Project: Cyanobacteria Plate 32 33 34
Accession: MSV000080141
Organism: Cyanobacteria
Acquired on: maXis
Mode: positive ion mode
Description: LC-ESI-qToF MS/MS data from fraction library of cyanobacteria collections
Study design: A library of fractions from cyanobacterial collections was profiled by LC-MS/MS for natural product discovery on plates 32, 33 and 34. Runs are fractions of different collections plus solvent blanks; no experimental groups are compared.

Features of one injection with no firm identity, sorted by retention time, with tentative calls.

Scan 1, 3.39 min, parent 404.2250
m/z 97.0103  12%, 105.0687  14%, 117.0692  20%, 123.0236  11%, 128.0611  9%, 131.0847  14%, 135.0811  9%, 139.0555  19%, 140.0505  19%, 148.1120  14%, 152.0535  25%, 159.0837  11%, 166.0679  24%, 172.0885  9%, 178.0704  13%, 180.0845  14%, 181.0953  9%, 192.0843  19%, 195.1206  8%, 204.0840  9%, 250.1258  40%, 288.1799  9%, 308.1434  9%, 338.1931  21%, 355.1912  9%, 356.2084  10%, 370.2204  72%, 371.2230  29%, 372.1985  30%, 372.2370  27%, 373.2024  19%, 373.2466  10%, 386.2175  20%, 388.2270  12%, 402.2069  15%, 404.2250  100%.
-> Tentative composition C23H34NO3S+. Another ion of the same compound would help confirm this. (p = 0.86).
Peak assignments: m/z 97.0103 C5H5S+; m/z 105.0687 C8H9+; m/z 117.0692 C9H9+; m/z 128.0611 C10H8+•; m/z 131.0847 C10H11+; m/z 135.0811 C9H11O+; m/z 148.1120 C10H14N+; m/z 152.0535 C8H10NS+; m/z 159.0837 C8H15OS+; m/z 166.0679 C9H12NS+; m/z 172.0885 C12H12O+•; m/z 180.0845 C10H14NS+; m/z 192.0843 C11H14NS+; m/z 195.1206 C12H19S+; m/z 204.0840 C12H14NS+; m/z 250.1258 C14H20NOS+; m/z 288.1799 C18H26NS+; m/z 308.1434 C17H24O3S+•; m/z 338.1931 C22H28NS+ (CH6O3 lost); m/z 372.1985 C22H30NO2S+ (CH4O lost); m/z 404.2250 C23H34NO3S+ precursor

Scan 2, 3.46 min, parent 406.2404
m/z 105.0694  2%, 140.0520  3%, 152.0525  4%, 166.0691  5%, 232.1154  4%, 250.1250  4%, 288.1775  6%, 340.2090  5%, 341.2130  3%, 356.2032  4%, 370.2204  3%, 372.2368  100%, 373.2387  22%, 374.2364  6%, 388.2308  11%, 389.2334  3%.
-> Ranked ion formulas (unconfirmed): C23H36NO3S+, score 0.34. Mass differences fit H2O to 388.2308.

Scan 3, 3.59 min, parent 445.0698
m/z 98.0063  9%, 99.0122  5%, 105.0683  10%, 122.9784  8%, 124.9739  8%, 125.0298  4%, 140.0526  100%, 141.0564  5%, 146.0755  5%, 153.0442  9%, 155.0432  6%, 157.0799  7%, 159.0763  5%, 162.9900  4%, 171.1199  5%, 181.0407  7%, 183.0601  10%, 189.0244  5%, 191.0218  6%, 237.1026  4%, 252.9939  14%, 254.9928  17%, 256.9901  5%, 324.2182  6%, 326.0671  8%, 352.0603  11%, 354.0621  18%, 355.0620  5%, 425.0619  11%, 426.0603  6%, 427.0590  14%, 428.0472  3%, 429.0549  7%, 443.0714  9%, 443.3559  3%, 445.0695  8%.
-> Ranked ion formulas (unconfirmed): C17H18FN2O9S+, score 0.80; C18H16F3N2O6S+, score 0.18. If right, neutral C17H17FN2O9S, [M+H]+. Assuming C17H18FN2O9S+: main product ions: 427.0590 C17H16FN2O8S+, 425.0619 C17H17N2O9S+, 256.9901 C10H6FO5S+, 189.0244 C3H9O9+, 159.0763 C6H11N2O3+, 157.0799 C7H13N2S+, 140.0526 C7H10NS+. Mass differences fit H2O to 427.0590, HF to 425.0619.

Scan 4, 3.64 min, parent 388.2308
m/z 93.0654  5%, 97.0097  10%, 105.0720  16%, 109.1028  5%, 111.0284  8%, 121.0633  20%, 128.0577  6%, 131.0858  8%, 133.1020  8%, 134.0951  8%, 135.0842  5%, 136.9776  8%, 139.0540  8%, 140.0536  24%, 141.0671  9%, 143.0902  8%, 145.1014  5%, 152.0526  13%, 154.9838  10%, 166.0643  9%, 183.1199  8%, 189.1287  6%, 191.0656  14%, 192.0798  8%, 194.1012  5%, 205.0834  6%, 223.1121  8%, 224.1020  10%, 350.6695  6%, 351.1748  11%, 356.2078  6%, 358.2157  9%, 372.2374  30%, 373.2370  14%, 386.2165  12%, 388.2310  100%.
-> By mass alone: 145.1014 C11H13+, 133.1020 C10H13+, 131.0858 C10H11+.

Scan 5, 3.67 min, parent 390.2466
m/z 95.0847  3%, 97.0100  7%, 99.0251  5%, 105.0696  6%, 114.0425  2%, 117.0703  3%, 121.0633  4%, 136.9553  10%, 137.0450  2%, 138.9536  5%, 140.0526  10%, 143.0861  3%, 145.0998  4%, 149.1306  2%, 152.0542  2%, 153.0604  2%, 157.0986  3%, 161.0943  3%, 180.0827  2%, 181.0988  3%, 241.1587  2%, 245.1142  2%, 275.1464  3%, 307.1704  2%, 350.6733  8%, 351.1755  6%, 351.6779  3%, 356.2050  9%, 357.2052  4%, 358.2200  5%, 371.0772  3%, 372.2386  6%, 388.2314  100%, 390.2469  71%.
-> Tentative composition C23H36NO2S+.

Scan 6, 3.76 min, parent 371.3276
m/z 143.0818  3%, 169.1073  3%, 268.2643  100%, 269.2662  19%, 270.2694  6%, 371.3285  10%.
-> Tentative composition C21H43N2O3+. (p = 0.77).
Peak assignments: m/z 268.2643 C17H34NO+; m/z 371.3285 C21H43N2O3+ precursor

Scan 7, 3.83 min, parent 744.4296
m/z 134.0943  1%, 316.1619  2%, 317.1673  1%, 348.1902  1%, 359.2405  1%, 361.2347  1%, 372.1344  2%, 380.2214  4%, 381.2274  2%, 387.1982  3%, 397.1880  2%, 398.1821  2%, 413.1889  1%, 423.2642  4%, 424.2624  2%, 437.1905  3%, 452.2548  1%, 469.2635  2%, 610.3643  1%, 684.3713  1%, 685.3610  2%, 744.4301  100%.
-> Tentative composition C40H59N5NaO7+. Another ion of the same compound would help confirm this. (p = 0.71).
Peak assignments: m/z 134.0943 C7H13NNa+; m/z 684.3713 C37H51N5NaO6+ (C3H8O lost); m/z 685.3610 C37H50N4NaO7+ (C3H9N lost); m/z 744.4301 C40H59N5NaO7+ precursor

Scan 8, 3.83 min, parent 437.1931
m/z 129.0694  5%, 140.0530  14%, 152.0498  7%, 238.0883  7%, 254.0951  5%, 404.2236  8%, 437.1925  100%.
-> Tentative composition C24H30NaO6+. This scan alone may not settle the call.

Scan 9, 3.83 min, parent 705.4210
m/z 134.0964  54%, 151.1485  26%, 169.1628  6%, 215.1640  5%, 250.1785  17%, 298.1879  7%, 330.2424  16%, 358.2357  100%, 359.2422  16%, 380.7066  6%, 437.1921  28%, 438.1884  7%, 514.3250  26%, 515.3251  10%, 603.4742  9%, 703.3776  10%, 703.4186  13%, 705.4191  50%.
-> Tentative composition C40H57N4O7+. Likely class: Carboxylic acids and derivatives. (p = 0.88).
Peak assignments: m/z 134.0964 C9H12N+; m/z 151.1485 C11H19+; m/z 215.1640 C12H23O3+; m/z 330.2424 C21H32NO2+; m/z 437.1921 C24H27N3O5+•; m/z 438.1884 C25H28NO6+; m/z 514.3250 C29H44N3O5+; m/z 705.4191 C40H57N4O7+ precursor

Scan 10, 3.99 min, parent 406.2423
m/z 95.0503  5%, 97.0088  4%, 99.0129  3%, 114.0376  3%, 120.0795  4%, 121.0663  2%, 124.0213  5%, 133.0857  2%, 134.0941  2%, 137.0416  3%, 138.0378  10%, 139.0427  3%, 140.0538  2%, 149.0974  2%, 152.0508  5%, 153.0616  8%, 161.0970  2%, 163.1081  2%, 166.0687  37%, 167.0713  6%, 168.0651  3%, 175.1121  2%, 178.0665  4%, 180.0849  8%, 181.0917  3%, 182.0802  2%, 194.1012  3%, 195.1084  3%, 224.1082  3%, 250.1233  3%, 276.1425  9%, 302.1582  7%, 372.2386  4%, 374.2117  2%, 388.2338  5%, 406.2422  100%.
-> Tentative composition C23H36NO3S+. (p = 0.56).
Peak assignments: m/z 114.0376 C5H8NS+; m/z 124.0213 C6H6NS+; m/z 137.0416 C8H9S+; m/z 138.0378 C7H8NS+; m/z 140.0538 C7H10NS+; m/z 153.0616 C8H11NS+•; m/z 161.0970 C11H13O+; m/z 166.0687 C9H12NS+; m/z 168.0651 C8H10NO3+; m/z 175.1121 C12H15O+; m/z 180.0849 C10H14NS+; m/z 182.0802 C9H12NO3+; m/z 276.1425 C16H22NOS+; m/z 302.1582 C18H24NOS+; m/z 406.2422 C23H36NO3S+ precursor

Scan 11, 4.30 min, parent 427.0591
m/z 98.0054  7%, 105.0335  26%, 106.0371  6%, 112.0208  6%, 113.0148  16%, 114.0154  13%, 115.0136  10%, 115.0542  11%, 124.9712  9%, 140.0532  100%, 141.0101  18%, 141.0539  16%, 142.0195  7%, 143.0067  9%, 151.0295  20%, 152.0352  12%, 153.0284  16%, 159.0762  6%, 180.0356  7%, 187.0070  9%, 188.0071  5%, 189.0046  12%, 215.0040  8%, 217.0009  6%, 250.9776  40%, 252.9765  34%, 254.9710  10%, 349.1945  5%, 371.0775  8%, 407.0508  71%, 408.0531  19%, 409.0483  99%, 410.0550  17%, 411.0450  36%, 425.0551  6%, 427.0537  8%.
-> Mass differences fit H2O to 409.0483, HF to 407.0508. By mass alone: 159.0762 C6H11N2O3+, 115.0542 C9H7+.

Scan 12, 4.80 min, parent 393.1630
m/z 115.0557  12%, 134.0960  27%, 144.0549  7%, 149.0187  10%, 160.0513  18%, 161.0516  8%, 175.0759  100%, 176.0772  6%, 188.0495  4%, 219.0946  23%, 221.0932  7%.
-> Tentative composition C23H25N2O2S+. (p = 0.53).
Peak assignments: m/z 134.0960 C9H12N+; m/z 160.0513 C10H8O2+•; m/z 175.0759 C11H11O2+; m/z 219.0946 C12H15N2S+

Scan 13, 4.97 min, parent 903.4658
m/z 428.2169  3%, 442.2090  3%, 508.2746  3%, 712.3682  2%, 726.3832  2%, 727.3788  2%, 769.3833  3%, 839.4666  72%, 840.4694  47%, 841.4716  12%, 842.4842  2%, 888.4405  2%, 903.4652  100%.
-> C46H68N6NaO9S+; most likely C46H68N6O9S as [M+Na]+. No structure assigned. (p = 0.75).
Chance of each structure for C46H68N6O9S [M+Na]+: Carriebowmide, CCCC1NC(=O)C(C)NC(=O)C(CC(C)C)N(C)C(=O)C(Cc2ccccc2)NC(=O)C(CC[S+](C)[O-])NC(=O)C(Cc2ccccc2)N(C)C(=O)C(C(C)C)OC(=O)C1C (27%); something else (73%)

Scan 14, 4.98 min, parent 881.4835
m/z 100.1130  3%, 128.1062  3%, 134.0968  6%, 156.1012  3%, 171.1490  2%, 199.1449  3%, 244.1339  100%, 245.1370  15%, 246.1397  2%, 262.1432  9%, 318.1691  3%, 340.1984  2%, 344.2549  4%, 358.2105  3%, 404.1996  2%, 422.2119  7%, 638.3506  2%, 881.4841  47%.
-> [M+H]+ of C46H68N6O9S; a weak lead is Carriebowmide, CCCC1NC(=O)C(C)NC(=O)C(CC(C)C)N(C)C(=O)C(Cc2ccccc2)NC(=O)C(CC[S+](C)[O-])NC(=O)C(Cc2ccccc2)N(C)C(=O)C(C(C)C)OC(=O)C1C or something close to it. Likely class: Peptidomimetics. (p = 0.51).
Chance of each structure for C46H68N6O9S [M+H]+: Carriebowmide, CCCC1NC(=O)C(C)NC(=O)C(CC(C)C)N(C)C(=O)C(Cc2ccccc2)NC(=O)C(CC[S+](C)[O-])NC(=O)C(Cc2ccccc2)N(C)C(=O)C(C(C)C)OC(=O)C1C (32%); something else (68%)
Peak assignments: m/z 134.0968 C9H12N+; m/z 244.1339 C15H18NO2+; m/z 262.1432 C15H20NO3+; m/z 344.2549 C17H34N3O4+; m/z 881.4841 C46H69N6O9S+ precursor

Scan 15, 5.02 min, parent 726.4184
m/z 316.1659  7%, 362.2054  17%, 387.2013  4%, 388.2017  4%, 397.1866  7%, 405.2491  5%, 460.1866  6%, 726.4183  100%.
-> C40H57N5NaO6+; most likely C40H57N5O6 as [M+Na]+. No structure assigned. Another ion of the same compound would help confirm this. (p = 0.74)

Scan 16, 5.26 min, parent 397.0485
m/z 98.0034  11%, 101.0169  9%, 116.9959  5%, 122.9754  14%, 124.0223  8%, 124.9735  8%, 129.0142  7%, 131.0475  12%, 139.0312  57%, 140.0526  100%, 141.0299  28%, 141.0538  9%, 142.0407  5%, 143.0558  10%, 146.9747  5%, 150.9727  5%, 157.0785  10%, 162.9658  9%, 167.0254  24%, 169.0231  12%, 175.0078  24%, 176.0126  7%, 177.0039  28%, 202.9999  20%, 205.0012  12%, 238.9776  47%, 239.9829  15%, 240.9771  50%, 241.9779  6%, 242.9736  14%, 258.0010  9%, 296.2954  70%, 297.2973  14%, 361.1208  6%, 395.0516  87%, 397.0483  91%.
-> Tentative composition C16H22Cl3N2OS+. What was isolated is the M+2 isotope of that ion. (p = 0.59)
